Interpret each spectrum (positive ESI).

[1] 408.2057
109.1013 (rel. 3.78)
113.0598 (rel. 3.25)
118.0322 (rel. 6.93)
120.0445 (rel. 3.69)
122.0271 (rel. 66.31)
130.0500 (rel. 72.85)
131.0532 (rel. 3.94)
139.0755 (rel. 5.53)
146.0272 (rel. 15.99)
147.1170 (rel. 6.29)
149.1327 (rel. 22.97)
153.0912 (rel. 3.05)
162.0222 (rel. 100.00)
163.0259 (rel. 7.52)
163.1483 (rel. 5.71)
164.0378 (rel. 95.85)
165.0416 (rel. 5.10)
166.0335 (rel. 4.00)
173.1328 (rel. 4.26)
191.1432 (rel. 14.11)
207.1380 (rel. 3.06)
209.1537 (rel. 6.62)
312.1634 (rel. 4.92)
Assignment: Low-mass fragments fit 163.1483 C12H19+, 149.1327 C11H17+, 147.1170 C11H15+, 139.0755 C8H11O2+, 130.0500 C5H8NO3+. Candidate ion formulas, none certain: C18H34NO7S+, score 0.43. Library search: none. Retention time: 3.6 min.

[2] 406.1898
118.0322 (rel. 3.17)
120.0808 (rel. 3.60)
122.0271 (rel. 38.13) (C3H8NO2S+)
130.0500 (rel. 39.23) (C5H8NO3+)
133.0648 (rel. 6.49) (C9H9O+)
146.0271 (rel. 8.48) (C5H8NO2S+)
147.1169 (rel. 11.85) (C11H15+)
161.1325 (rel. 3.08)
162.0221 (rel. 100.00) (C5H8NO3S+)
163.0257 (rel. 4.28)
164.0377 (rel. 46.00) (C5H10NO3S+)
189.1275 (rel. 14.29) (C13H17O+)
207.1381 (rel. 14.79) (C13H19O2+ loss of C5H13NO5S)
225.1486 (rel. 7.69) (C13H21O3+ loss of C5H11NO4S)
Assignment: Ion C18H32NO7S+, likely [M+H]+ of C18H31NO7S; structure open. Likely class: Carboxylic acids and derivatives. Retention time: 3.6 min.

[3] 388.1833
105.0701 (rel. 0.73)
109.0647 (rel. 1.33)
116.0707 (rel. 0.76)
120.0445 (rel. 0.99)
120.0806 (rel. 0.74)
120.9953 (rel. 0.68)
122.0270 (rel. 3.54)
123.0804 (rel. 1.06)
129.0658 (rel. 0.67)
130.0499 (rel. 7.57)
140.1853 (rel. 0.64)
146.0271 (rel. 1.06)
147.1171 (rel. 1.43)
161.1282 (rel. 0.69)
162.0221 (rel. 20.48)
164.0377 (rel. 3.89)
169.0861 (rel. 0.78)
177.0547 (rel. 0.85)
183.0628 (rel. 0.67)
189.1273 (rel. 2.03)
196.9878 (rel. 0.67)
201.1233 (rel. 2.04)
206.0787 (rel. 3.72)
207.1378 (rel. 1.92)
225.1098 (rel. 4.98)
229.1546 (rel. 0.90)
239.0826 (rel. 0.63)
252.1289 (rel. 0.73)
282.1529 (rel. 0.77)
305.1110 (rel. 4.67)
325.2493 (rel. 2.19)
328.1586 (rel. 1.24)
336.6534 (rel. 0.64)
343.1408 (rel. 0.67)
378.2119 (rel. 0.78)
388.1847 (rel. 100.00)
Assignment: Low-mass fragments fit 147.1171 C11H15+, 130.0499 C5H8NO3+, 123.0804 C8H11O+, 109.0647 C7H9O+. No formula scored well. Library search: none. Retention time: 3.7 min.

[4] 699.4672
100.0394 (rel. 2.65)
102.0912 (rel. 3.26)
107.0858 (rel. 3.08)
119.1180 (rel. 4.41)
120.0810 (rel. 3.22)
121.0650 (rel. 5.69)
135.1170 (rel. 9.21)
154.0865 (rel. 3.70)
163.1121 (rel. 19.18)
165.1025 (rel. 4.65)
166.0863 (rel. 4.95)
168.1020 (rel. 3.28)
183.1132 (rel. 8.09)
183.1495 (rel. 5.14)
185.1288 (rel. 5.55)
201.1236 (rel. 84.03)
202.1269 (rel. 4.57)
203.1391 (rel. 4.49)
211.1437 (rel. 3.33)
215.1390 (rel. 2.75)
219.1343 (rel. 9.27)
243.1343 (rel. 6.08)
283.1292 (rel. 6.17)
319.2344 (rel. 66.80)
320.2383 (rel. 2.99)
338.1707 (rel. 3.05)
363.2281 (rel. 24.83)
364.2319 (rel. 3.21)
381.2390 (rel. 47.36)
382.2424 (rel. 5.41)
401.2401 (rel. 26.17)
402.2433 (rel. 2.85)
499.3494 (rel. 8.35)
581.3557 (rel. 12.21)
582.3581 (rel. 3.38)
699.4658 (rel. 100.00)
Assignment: Low-mass fragments fit 165.1025 C9H13N2O+, 163.1121 C11H15O+, 135.1170 C10H15+, 121.0650 C8H9O+, 119.1180 C5H15N2O+. No formula scored well. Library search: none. Retention time: 3.6 min.

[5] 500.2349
109.0286 (rel. 29.30) (C6H5O2+)
127.0391 (rel. 56.30) (C6H7O3+)
129.1023 (rel. 3.85)
145.0497 (rel. 18.40) (C6H9O4+)
166.0865 (rel. 14.48) (C9H12NO2+)
197.0810 (rel. 17.65) (C10H13O4+)
201.1236 (rel. 11.28)
215.0917 (rel. 100.00) (C10H15O5+)
216.0954 (rel. 6.44)
233.1023 (rel. 93.41) (C10H17O6+)
234.1057 (rel. 6.06)
257.1020 (rel. 3.21)
283.1295 (rel. 4.97)
301.1397 (rel. 6.15)
Assignment: Best ion formula, uncertain: C20H38NO13+. Retention time: 3.6 min.

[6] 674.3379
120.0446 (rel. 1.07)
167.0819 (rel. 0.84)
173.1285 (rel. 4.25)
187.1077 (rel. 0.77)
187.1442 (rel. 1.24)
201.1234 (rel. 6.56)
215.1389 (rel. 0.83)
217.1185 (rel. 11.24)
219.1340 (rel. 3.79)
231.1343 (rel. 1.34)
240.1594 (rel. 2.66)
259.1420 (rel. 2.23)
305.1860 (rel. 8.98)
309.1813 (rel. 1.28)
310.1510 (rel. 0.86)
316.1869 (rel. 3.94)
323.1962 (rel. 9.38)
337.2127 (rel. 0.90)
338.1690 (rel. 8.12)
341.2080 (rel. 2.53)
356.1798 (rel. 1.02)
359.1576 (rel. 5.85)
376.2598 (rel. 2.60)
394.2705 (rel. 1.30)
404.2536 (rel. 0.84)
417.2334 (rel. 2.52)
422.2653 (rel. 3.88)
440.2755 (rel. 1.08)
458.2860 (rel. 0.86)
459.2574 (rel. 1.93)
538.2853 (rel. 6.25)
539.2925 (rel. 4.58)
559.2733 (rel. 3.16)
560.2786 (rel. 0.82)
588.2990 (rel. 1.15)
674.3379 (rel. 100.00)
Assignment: Low-mass fragments fit 173.1285 C8H17N2O2+, 167.0819 C8H11N2O2+. No formula scored well. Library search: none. Retention time: 3.9 min.

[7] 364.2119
107.0856 (rel. 8.82) (C8H11+)
113.0962 (rel. 21.84) (C7H13O+)
120.0445 (rel. 100.00) (C7H6NO+)
121.0478 (rel. 4.37)
121.1013 (rel. 5.16) (C9H13+)
123.1169 (rel. 8.61) (C9H15+)
133.1012 (rel. 12.90) (C10H13+)
136.0758 (rel. 12.09) (C8H10NO+)
147.1169 (rel. 19.62) (C11H15+)
151.1119 (rel. 21.83) (C10H15O+)
157.0861 (rel. 13.94) (C8H13O3+)
165.1275 (rel. 11.48) (C11H17O+ loss of C9H13NO4)
169.1224 (rel. 24.99) (C10H17O2+ loss of C10H13NO3)
175.1119 (rel. 6.84) (C12H15O+ loss of C8H15NO4)
190.1227 (rel. 4.78) (C12H16NO+ loss of C8H14O4)
193.1225 (rel. 50.88) (C12H17O2+ loss of C8H13NO3)
194.1257 (rel. 3.98)
211.1330 (rel. 31.01) (C12H19O3+ loss of C8H11NO2)
217.1226 (rel. 3.97)
232.1334 (rel. 3.81)
246.1490 (rel. 3.85)
328.1909 (rel. 5.99) (C20H26NO3+ loss of 2 H2O)
346.2015 (rel. 9.10) (C20H28NO4+ loss of H2O)
Assignment: Tentatively CC(C=CC(=O)O)C(O)C(C)CC(C)C(O)CC(=O)c1ccc(N)cc1 or a related isomer (C20H29NO5, [M+H]+). Retention time: 3.7 min.
Ranked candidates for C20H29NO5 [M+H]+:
- CC(C=CC(=O)O)C(O)C(C)CC(C)C(O)CC(=O)c1ccc(N)cc1: 0.14
- none of these: 0.86

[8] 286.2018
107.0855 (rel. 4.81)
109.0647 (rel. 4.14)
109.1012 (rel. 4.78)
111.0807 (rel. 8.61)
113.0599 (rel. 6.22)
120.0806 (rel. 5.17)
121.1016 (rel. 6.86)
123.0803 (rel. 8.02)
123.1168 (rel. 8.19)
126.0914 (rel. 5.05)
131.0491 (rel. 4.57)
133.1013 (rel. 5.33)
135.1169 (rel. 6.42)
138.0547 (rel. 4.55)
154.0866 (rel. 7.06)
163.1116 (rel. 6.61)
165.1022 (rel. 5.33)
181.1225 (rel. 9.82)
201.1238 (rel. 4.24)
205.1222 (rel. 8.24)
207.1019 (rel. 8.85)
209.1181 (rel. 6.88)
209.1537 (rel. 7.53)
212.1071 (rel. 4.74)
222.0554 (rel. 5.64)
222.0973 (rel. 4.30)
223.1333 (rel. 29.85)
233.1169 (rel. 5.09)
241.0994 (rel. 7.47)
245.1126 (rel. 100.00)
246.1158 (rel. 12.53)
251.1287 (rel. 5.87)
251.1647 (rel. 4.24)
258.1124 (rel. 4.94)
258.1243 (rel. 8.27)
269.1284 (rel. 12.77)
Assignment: Low-mass fragments fit 154.0866 C8H12NO2+, 135.1169 C10H15+, 126.0914 C7H12NO+, 123.1168 C9H15+, 123.0803 C8H11O+, 121.1016 C9H13+, 113.0599 C6H9O2+, 111.0807 C7H11O+. No formula scored well. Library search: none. Retention time: 3.8 min.

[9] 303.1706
100.0394 (rel. 6.24) (C4H6NO2+)
168.1021 (rel. 12.70) (C9H14NO2+ loss of C8H9NO)
185.1286 (rel. 100.00) (C9H17N2O2+ loss of C8H6O)
186.1320 (rel. 4.66)
303.1704 (rel. 30.08) (C17H23N2O3+ precursor)
Assignment: Ion C17H23N2O3+, likely [M+H]+ of C17H22N2O3; structure open. Likely class: Benzene and substituted derivatives. Retention time: 3.8 min.
Ranked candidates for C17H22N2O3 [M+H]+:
- O=C(Cc1ccccc1)NCCCCCN1C(=O)CCC1=O (in silico): 0.23
- none of these: 0.77

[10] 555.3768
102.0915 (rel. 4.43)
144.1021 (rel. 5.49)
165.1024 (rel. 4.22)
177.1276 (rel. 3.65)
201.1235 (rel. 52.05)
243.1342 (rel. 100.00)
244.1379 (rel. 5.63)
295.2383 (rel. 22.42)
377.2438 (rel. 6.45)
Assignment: Low-mass fragments fit 144.1021 C7H14NO2+. Candidate ion formulas, none certain: C28H51N4O7+, score 0.09. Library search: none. Retention time: 4.1 min.

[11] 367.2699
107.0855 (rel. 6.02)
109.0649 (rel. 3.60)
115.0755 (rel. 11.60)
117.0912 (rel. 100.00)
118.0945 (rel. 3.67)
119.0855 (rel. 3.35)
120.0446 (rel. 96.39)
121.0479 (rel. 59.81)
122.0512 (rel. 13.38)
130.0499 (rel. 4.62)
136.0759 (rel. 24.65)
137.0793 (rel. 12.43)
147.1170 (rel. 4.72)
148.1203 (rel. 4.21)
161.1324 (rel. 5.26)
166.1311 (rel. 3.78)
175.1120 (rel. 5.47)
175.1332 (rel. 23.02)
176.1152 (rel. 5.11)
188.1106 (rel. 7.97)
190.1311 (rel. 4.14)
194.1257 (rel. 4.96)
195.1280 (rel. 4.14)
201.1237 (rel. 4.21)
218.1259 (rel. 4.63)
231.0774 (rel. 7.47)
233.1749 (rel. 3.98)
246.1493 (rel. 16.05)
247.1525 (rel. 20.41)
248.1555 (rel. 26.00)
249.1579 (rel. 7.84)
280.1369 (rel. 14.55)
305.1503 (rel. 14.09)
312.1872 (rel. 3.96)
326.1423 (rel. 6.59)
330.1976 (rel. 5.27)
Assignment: Low-mass fragments fit 161.1324 C12H17+, 136.0759 C8H10NO+, 117.0912 C6H13O2+, 115.0755 C6H11O2+, 107.0855 C8H11+. Often a marker: 136.0759 (tyrosine immonium); isomers are possible. No formula scored well. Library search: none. Retention time: 4.0 min.

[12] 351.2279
100.0394 (rel. 3.18)
102.0915 (rel. 8.84) (C5H12NO+)
105.0700 (rel. 6.59) (C8H9+)
119.1180 (rel. 5.65) (C5H15N2O+)
120.0445 (rel. 39.99) (C7H6NO+)
123.0803 (rel. 4.66) (C8H11O+)
135.1169 (rel. 4.26) (C10H15+)
136.0759 (rel. 13.26) (C8H10NO+)
145.1014 (rel. 16.41) (C11H13+)
147.1170 (rel. 24.32) (C11H15+)
161.1286 (rel. 22.51) (C7H17N2O2+ loss of C12H14O2)
163.1119 (rel. 11.21) (C11H15O+ loss of C8H16N2O3)
173.0963 (rel. 5.71) (C12H13O+ loss of C7H18N2O3)
177.1276 (rel. 4.34) (C12H17O+ loss of C7H14N2O3)
181.1225 (rel. 11.65) (C11H17O2+ loss of C8H14N2O2)
191.1068 (rel. 100.00) (C12H15O2+ loss of C7H16N2O2)
192.1102 (rel. 6.00)
201.1236 (rel. 15.82)
205.1227 (rel. 7.14) (C13H17O2+ loss of C6H14N2O2)
246.1490 (rel. 7.11) (C15H20NO2+ loss of C4H11NO2)
298.1806 (rel. 3.70)
305.1501 (rel. 3.88)
309.2176 (rel. 32.40) (C17H29N2O3+ loss of C2H2O)
310.2205 (rel. 3.52)
316.1913 (rel. 6.68) (C19H26NO3+ loss of H2O + NH3)
319.2342 (rel. 4.75)
351.2283 (rel. 43.31) (C19H31N2O4+ precursor)
Assignment: Best ion formula, uncertain: C19H31N2O4+. Retention time: 4.1 min.

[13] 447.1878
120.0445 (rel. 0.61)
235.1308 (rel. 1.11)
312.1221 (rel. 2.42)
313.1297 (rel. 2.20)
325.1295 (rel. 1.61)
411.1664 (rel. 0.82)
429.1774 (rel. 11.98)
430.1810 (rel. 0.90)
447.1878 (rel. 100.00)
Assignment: Mass differences fit H2O to 429.1774. Candidate ion formulas, none certain: C21H27N4O7+, score 0.80. If right, neutral C21H26N4O7, [M+H]+. If C21H27N4O7+: main product ions: 429.1774 C21H25N4O6+, 411.1664 C21H23N4O5+, 313.1297 C16H17N4O3+, 120.0445 C7H6NO+. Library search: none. Retention time: 3.8 min.

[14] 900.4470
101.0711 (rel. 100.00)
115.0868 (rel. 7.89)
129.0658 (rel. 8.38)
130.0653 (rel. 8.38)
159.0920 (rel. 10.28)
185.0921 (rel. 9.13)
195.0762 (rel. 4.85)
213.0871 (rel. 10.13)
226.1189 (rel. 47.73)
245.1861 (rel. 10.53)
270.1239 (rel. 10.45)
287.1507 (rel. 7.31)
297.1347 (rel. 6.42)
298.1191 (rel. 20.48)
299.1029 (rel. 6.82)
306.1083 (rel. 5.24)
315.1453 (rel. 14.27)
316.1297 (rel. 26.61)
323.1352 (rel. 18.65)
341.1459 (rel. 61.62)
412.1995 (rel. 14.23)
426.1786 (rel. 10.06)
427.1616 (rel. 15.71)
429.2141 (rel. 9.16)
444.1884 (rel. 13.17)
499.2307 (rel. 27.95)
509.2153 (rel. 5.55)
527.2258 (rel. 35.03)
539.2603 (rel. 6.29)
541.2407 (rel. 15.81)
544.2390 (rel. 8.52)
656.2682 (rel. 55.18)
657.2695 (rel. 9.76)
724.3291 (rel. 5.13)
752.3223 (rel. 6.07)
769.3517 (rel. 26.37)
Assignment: Low-mass fragments fit 159.0920 C10H11N2+, 130.0653 C9H8N+, 129.0658 C5H9N2O2+, 115.0868 C5H11N2O+, 101.0711 C4H9N2O+. No formula scored well. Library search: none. Retention time: 3.9 min.

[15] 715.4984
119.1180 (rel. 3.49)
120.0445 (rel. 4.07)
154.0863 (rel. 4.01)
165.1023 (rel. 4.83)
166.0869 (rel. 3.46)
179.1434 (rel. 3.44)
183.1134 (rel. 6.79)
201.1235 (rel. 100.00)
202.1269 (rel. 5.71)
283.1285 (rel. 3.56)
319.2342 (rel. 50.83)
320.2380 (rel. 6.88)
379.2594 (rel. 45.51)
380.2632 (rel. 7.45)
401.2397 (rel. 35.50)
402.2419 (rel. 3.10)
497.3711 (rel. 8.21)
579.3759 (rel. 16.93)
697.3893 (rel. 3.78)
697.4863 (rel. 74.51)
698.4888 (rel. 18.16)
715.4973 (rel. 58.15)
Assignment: No formula scored well. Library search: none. Retention time: 3.9 min.

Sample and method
Species: Streptomyces sp.
Acquired on: Q Exactive
Study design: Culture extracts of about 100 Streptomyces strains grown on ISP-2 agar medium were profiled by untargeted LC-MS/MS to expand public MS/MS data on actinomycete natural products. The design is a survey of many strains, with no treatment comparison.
Extract: methanol
Method: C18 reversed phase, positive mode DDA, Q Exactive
Time: 14 days
Medium: ISP-2 agar
Material: culture extract
Title: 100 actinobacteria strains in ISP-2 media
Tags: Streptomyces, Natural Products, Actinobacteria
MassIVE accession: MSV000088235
